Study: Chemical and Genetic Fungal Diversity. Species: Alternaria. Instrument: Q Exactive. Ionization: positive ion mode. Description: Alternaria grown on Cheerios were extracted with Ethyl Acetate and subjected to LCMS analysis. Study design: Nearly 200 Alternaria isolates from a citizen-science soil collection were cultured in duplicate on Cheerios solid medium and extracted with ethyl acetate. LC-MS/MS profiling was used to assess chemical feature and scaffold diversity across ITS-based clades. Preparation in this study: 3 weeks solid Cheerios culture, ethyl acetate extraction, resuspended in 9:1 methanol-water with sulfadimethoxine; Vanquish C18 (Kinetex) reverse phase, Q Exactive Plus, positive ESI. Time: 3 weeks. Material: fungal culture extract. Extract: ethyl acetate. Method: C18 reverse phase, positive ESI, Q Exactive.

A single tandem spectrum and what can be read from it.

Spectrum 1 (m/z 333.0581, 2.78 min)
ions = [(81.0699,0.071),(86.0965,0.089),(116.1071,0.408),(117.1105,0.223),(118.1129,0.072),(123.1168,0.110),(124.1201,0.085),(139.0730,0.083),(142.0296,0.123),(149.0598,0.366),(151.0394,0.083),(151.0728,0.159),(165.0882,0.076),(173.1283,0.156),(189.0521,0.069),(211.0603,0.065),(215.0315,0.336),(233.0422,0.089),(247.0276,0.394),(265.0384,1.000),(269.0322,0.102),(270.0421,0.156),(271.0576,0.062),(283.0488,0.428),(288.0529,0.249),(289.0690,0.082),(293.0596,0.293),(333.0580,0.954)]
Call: Best ion formula, uncertain: C14H14NaO8+. This ion alone may not settle the call. Some main peaks are unassigned, so the spectrum may be mixed.
